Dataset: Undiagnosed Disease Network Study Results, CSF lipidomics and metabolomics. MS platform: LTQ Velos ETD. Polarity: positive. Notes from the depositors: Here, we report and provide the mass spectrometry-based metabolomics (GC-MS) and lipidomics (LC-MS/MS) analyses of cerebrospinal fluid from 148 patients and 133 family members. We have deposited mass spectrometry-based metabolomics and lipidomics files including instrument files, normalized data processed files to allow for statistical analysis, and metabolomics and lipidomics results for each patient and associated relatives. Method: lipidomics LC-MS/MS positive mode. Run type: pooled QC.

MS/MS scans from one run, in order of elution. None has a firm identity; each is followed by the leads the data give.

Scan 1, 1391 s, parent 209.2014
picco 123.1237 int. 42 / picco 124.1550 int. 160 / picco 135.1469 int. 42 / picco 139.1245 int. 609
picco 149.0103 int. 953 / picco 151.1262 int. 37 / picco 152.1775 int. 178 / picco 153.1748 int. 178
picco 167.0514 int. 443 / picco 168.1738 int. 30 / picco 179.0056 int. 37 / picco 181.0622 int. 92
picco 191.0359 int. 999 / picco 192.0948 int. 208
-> Ion formula C13H25N2+; adduct and structure open. This scan alone may not settle the call. Much of the strong signal is not assigned to this ion.

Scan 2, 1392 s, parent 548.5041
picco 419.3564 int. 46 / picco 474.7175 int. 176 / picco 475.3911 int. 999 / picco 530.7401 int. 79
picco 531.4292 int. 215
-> Ion formula C35H66NO3+; adduct and structure open. This scan alone may not settle the call. Much of the strong signal is not assigned to this ion.

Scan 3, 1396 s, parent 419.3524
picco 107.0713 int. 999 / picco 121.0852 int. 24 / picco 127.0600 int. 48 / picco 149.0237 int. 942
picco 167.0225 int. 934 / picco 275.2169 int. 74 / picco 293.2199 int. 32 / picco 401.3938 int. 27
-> Ion formula probably C27H47O3+. This scan alone may not settle the call.

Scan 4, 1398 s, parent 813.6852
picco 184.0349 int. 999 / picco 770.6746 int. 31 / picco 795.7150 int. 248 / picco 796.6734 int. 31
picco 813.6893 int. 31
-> Ion formula probably C47H94N2O6P+. This scan alone may not settle the call.

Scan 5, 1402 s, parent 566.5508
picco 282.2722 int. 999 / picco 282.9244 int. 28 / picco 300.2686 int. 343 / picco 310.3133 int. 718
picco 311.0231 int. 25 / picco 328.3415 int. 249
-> Ion formula probably C36H72NO3+. This scan alone may not settle the call. Much of the strong signal is not assigned to this ion.

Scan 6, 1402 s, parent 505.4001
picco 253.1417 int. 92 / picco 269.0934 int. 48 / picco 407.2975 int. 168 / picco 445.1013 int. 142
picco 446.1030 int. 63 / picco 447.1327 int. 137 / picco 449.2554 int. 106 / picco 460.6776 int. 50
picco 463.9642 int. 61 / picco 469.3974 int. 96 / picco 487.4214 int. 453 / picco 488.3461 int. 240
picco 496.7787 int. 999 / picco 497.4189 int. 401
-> Ion formula probably C30H53N2O4+. This scan alone may not settle the call. Much of the strong signal is not assigned to this ion.

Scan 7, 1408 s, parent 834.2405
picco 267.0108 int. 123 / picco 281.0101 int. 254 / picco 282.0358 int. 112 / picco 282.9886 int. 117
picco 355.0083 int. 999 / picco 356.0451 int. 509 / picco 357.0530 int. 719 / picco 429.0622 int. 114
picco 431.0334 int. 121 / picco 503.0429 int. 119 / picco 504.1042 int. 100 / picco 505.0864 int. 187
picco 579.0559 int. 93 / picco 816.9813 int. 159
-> Reads as siloxane background ion. This scan alone may not settle the call. (p = 0.93)

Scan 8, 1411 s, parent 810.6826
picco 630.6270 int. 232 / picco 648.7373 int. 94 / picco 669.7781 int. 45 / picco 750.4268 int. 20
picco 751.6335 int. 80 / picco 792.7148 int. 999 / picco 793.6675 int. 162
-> Ion formula probably C48H92NO8+. Much of the strong signal is not assigned to this ion.

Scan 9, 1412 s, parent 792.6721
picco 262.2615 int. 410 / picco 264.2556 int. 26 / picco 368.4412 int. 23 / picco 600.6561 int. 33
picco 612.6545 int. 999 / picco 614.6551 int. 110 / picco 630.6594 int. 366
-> Ion formula probably C48H90NO7+.

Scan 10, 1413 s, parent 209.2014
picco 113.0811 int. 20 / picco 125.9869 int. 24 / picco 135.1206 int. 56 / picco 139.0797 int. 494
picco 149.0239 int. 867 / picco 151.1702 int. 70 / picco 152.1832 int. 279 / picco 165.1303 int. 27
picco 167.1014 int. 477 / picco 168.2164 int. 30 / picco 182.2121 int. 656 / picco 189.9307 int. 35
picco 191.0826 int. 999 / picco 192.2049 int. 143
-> Ion formula C13H25N2+; adduct and structure open. This scan alone may not settle the call. Much of the strong signal is not assigned to this ion.

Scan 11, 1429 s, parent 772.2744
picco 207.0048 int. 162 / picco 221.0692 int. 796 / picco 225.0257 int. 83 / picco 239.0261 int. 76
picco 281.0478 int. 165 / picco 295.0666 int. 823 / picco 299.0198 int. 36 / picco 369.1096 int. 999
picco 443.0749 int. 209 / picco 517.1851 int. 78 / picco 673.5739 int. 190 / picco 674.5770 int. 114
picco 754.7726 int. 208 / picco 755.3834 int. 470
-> Reads as siloxane background ion. This scan alone may not settle the call. (p = 0.93)

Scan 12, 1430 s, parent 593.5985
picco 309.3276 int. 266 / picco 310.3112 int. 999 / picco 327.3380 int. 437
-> [M+H]+ of C38H76N2O2; probably CCCCCCCCCCCCCCCCCC(=O)NCCNC(=O)CCCCCCCCCCCCCCCCC or a near isomer. (p = 0.75).
Fragment ions: 309.3276 C20H41N2+; 310.3112 C20H40NO+; 327.3380 C20H43N2O+
Ranked candidates for C38H76N2O2 [M+H]+: 75% CCCCCCCCCCCCCCCCCC(=O)NCCNC(=O)CCCCCCCCCCCCCCCCC; 25% none of these

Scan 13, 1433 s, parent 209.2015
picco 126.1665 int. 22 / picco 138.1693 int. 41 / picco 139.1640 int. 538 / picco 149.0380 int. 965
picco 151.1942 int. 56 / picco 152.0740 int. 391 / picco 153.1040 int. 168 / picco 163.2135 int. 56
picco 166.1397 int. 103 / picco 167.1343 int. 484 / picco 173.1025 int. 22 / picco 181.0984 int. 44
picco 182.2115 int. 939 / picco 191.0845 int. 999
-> Ion formula C13H25N2+; adduct and structure open. This scan alone may not settle the call. Much of the strong signal is not assigned to this ion.

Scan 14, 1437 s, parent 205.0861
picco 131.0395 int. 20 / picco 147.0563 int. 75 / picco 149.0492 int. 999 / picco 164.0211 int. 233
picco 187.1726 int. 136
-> Ion formula probably C12H13O3+. This scan alone may not settle the call. Much of the strong signal is not assigned to this ion.

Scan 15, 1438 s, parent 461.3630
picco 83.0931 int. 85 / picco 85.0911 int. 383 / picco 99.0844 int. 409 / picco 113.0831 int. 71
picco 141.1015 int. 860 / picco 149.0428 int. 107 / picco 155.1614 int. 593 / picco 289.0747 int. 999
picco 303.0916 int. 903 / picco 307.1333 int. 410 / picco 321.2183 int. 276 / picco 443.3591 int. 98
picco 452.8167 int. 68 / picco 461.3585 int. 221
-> Ion formula C29H49O4+; adduct and structure open. This scan alone may not settle the call. Much of the strong signal is not assigned to this ion.

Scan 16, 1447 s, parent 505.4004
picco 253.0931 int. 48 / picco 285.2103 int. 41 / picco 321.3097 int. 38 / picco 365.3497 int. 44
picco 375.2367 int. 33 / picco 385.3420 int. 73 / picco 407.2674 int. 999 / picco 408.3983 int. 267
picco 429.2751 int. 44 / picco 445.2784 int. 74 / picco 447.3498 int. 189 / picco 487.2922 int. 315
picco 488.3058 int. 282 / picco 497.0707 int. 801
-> Ion formula probably C30H53N2O4+. This scan alone may not settle the call. Much of the strong signal is not assigned to this ion.

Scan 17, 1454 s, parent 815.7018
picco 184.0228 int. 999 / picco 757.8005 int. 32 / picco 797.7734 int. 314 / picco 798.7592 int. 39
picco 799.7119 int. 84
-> Ion formula probably C47H96N2O6P+.

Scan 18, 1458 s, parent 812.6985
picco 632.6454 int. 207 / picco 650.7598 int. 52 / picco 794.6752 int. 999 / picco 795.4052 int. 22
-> Ion formula probably C48H94NO8+. Much of the strong signal is not assigned to this ion.

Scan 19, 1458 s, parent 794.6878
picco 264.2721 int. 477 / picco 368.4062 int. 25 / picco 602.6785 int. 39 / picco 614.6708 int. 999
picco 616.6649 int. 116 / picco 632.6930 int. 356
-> Ion formula probably C48H92NO7+.

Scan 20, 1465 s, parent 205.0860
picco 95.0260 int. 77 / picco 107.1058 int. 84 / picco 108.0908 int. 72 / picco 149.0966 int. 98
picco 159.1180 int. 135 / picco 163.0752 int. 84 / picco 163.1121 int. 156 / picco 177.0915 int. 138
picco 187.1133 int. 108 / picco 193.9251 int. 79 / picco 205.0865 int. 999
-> Ion formula probably C12H13O3+. This scan alone may not settle the call.

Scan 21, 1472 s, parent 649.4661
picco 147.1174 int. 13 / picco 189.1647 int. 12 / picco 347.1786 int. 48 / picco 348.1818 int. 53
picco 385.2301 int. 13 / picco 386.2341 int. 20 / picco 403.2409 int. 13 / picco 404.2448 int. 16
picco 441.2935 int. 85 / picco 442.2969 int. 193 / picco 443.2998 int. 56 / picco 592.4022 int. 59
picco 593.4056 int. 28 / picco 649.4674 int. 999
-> Ion formula probably C42H64O3P+. The selected precursor is its M+2 isotope peak.

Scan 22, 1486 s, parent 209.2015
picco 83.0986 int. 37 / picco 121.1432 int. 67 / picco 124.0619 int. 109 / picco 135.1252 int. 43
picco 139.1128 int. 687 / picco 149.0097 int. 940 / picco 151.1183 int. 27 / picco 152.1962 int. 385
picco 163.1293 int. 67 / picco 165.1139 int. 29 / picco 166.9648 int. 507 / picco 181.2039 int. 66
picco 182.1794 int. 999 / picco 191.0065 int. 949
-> Ion formula C13H25N2+; adduct and structure open. This scan alone may not settle the call. Much of the strong signal is not assigned to this ion.

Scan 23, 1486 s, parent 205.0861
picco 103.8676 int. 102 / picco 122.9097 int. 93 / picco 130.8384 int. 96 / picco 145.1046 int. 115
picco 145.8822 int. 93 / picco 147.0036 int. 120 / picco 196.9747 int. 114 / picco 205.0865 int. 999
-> Ion formula probably C12H13O3+. This scan alone may not settle the call.

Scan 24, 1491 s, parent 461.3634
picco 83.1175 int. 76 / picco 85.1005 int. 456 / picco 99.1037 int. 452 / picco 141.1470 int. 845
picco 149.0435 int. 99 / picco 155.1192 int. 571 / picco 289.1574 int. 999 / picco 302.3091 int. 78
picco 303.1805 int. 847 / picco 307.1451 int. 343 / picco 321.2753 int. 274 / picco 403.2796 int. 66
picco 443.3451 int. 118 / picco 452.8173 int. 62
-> Ion formula probably C29H49O4+. This scan alone may not settle the call. Much of the strong signal is not assigned to this ion.

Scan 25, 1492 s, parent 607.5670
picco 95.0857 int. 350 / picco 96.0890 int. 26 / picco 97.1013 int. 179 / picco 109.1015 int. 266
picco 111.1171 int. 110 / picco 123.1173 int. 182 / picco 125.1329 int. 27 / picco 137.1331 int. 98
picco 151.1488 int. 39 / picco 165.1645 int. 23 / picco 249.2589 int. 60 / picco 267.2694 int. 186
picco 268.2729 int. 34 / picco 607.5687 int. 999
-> Ion formula C39H75O4+; adduct and structure open. (p = 1.00).
Fragment ions: 95.0857 C7H11+; 97.1013 C7H13+; 109.1015 C8H13+; 111.1171 C8H15+; 123.1173 C9H15+; 125.1329 C9H17+; 137.1331 C10H17+; 151.1488 C11H19+; 165.1645 C12H21+; 249.2589 C18H33+; 267.2694 C18H35O+; 607.5687 C39H75O4+ precursor

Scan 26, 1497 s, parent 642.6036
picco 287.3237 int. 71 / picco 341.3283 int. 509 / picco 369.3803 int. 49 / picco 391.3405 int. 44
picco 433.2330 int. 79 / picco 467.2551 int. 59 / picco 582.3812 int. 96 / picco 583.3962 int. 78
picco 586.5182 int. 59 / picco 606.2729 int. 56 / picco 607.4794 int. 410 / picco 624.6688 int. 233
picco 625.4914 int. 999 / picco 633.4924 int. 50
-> Ion formula probably C39H80NO5+.

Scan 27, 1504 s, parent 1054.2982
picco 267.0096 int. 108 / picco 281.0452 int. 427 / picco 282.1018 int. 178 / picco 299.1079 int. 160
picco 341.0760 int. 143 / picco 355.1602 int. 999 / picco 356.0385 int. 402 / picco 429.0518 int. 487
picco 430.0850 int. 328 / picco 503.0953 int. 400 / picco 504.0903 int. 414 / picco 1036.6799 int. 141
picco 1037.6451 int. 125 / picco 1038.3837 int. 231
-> Reads as siloxane background ion. This scan alone may not settle the call. (p = 0.93)

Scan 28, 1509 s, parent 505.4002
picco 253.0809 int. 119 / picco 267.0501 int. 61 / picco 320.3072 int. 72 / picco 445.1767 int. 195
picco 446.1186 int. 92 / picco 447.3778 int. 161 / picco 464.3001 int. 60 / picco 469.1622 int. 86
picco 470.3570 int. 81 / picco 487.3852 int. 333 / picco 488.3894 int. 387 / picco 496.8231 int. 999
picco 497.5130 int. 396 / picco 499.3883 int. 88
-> Ion formula probably C30H53N2O4+. This scan alone may not settle the call. Much of the strong signal is not assigned to this ion.

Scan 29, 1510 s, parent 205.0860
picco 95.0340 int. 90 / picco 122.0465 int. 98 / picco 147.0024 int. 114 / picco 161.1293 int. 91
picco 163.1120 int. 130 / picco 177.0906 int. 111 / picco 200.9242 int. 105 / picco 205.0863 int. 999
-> Ion formula probably C12H13O3+. This scan alone may not settle the call.
